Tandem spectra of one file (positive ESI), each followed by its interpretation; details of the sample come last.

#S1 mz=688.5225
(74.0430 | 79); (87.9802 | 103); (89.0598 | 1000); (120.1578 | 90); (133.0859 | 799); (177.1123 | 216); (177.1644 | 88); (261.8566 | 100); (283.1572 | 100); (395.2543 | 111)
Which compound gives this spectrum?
[M+NH4]+ of C34H70O12; a weak lead is CCCCCCCCCCCCOCCOCCOCCOCCOCCOCCOCCOCCOCCOCCOCCO or something close to it. Class: Organooxygen compounds. (p = 0.66).
Ranked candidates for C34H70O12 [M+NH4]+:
CCCCCCCCCCCCOCCOCCOCCOCCOCCOCCOCCOCCOCCOCCOCCO, p=0.66
other, p=0.34
Peaks:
283.1572 C18H21NO2+•
177.1644 C13H21+
177.1123 C8H17O4+
133.0859 C6H13O3+
89.0598 C4H9O2+

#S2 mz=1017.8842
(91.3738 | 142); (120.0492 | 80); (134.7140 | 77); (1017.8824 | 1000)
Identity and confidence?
The ion is C65H118NaO6+. This ion alone may not settle the call.

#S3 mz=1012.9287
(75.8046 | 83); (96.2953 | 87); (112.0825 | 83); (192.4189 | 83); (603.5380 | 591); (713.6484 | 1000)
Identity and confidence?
Likely formula C65H118O6 ([M+NH4]+, ion C65H122NO6+). Class: Glycerolipids. (p = 0.87).
Peaks:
713.6484 C47H85O4+
603.5380 C39H71O4+

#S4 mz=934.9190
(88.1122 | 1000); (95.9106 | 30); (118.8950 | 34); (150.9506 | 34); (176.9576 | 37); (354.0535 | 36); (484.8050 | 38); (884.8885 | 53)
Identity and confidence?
Tentative composition C60H120NO5+. (p = 0.57).

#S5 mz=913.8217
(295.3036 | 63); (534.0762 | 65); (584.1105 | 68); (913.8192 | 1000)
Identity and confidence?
The ion is C57H110NaO6+. This ion alone may not settle the call.

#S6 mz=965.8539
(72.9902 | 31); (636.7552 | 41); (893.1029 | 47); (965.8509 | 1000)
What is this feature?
The ion is C61H114NaO6+. This ion alone may not settle the call.

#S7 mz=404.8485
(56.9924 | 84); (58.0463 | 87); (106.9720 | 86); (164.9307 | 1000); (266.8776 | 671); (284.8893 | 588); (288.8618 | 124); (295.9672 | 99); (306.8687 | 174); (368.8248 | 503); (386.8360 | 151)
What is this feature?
Likely inorganic or metal-containing ion. (p = 0.80).

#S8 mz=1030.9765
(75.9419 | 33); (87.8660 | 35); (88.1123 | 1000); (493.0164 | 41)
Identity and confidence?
Tentative composition C66H128NO6+. (p = 0.81).

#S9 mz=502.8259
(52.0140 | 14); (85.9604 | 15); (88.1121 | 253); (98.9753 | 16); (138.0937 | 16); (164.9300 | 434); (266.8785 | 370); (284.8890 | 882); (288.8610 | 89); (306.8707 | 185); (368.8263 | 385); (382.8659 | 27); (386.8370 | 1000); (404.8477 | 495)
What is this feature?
Likely inorganic or metal-containing ion. (p = 0.80).

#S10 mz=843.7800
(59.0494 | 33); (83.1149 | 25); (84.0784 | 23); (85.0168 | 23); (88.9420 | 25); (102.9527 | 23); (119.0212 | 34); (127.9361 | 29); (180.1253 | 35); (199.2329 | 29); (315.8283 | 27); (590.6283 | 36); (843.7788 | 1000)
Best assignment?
Tentative composition C53H104NaO5+. This ion alone may not settle the call.

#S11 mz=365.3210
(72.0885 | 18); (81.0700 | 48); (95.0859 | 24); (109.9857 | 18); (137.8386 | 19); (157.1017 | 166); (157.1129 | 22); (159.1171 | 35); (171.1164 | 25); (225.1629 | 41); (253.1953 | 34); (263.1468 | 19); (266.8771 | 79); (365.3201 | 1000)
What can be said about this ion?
Tentative composition C27H41+. The call may need more than this one scan. (p = 0.60).
Peaks:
365.3201 precursor
253.1953 C19H25+
171.1164 C13H15+
159.1171 C12H15+
157.1017 C12H13+
95.0859 C7H11+
81.0700 C6H9+

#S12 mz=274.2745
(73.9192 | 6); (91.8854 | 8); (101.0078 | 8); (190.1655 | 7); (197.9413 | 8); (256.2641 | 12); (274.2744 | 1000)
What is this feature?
The ion is C16H36NO2+.

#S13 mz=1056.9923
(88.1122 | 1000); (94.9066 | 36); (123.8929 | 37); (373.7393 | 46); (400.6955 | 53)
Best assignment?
Tentative composition C68H130NO6+. (p = 0.81).

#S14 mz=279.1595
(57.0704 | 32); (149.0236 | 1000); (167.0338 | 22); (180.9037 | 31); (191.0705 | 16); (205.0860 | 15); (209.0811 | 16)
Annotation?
[M+H]+ of C16H22O4; best candidate, uncertain: MEHP, CCCCC(CC)COC(=O)c1ccccc1C(=O)O. Class: Benzene and substituted derivatives. (p = 0.65).
Ranked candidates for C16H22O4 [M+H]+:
MEHP, CCCCC(CC)COC(=O)c1ccccc1C(=O)O, p=0.65
Octyl hydrogen phthalate, CCCCCCCCOC(=O)c1ccccc1C(=O)O, p=0.04
other, p=0.31
Peaks:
149.0236 C8H5O3+

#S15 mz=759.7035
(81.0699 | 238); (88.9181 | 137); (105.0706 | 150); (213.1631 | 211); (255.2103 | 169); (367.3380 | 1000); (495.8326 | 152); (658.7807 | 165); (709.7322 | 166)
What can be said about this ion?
Tentative formulas, best first: C53H91O2+, score 0.72. Top candidate: [M+H]+ of C53H90O2. Assuming C53H91O2+: fragments: 367.3380 C27H43+, 255.2103 C19H27+, 105.0706 C8H9+, 81.0699 C6H9+.

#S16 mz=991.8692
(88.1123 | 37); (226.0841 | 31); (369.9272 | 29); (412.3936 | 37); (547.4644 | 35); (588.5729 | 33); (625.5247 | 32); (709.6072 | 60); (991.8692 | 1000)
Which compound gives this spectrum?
The ion is C63H116NaO6+. This ion alone may not settle the call.

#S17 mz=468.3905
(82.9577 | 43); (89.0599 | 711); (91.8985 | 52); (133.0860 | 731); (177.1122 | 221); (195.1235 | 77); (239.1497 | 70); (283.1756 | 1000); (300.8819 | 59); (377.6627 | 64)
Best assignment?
Likely formula C24H50O7 ([M+NH4]+, ion C24H54NO7+). Class: Organooxygen compounds. (p = 0.83).
Ranked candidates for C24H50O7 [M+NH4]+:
Hexaethylene glycol monododecyl ether, CCCCCCCCCCCCOCCOCCOCCOCCOCCOCCO, p=0.38
CCCCCCCCCCC(C)OCCOCCOCCOCCOCCOCCO (in silico), p=0.05
other, p=0.57
Peaks:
283.1756 C12H27O7+
239.1497 C10H23O6+
195.1235 C8H19O5+

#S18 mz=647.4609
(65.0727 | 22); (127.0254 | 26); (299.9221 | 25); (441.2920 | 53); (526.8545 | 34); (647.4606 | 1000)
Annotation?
[M+H]+ of C42H63O3P; best candidate, uncertain: Irgafos 168, CC(C)(C)c1ccc(OP(Oc2ccc(C(C)(C)C)cc2C(C)(C)C)Oc2ccc(C(C)(C)C)cc2C(C)(C)C)c(C(C)(C)C)c1.

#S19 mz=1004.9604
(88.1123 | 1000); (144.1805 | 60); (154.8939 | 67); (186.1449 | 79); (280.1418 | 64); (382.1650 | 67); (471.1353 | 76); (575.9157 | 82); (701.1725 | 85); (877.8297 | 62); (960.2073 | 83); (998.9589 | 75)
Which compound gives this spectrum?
Tentative composition C64H126NO6+. Class: Glycerolipids. (p = 0.72).

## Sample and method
Sample origin: Homo sapiens
Instrument: Thermo Q Exactive Orbitrap
Material: prostate cancer cells
Genotype: THEM6 knockout 2 (CRISPR)
Strain: 22Rv1
Extract: butanol-methanol 1:1
Sample metadata: chromatography: Reversed phase; Acquity CSH C18 (100 x 2.1mm, 1.7um); condition: 22rv1_T6_KO2
Title: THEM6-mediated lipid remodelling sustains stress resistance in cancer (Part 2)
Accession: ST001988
